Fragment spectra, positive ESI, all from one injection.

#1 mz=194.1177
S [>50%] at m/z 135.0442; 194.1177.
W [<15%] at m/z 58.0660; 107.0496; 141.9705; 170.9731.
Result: Small ions: 107.0496 C7H7O+. RT = 2.8 min

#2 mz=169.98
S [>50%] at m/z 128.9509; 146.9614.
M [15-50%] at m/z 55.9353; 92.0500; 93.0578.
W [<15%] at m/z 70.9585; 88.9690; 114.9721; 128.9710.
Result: Reads as inorganic or metal-containing ion. RT = 2.8 min

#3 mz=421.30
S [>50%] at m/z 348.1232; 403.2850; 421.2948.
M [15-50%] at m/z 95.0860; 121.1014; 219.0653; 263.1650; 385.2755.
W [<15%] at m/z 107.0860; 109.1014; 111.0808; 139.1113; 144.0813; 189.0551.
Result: Small ions: 144.0813 C10H10N+, 121.1014 C9H13+, 111.0808 C7H11O+, 109.1014 C8H13+, 107.0860 C8H11+, 95.0860 C7H11+. RT = 2.8 min

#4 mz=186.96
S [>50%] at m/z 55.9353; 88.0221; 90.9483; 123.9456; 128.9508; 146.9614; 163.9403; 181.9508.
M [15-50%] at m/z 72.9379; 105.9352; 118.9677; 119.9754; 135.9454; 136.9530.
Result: Reads as inorganic or metal-containing ion. RT = 2.8 min

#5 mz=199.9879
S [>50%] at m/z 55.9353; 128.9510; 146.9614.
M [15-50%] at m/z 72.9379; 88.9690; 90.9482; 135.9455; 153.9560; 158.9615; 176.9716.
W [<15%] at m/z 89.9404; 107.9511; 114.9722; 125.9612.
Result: Reads as inorganic or metal-containing ion. RT = 2.8 min

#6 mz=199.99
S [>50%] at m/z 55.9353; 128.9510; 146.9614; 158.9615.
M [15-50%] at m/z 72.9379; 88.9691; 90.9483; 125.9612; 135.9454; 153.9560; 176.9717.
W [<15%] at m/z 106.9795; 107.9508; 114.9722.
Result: Reads as inorganic or metal-containing ion. RT = 2.9 min

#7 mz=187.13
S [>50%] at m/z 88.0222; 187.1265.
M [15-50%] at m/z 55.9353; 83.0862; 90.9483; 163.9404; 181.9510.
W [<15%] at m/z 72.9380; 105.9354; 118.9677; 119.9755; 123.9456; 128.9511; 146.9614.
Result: Reads as inorganic or metal-containing ion. RT = 2.9 min

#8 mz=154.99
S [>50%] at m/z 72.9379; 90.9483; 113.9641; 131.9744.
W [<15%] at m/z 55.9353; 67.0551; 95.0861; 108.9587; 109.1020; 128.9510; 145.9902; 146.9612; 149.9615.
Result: Reads as inorganic or metal-containing ion. RT = 2.9 min

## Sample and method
Species: Botrytis cinerea
Instrument: Q Exactive Plus
Preparation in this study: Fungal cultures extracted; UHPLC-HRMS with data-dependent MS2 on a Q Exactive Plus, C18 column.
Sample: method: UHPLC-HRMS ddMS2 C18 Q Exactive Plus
Title: environmental fungi dataset 01
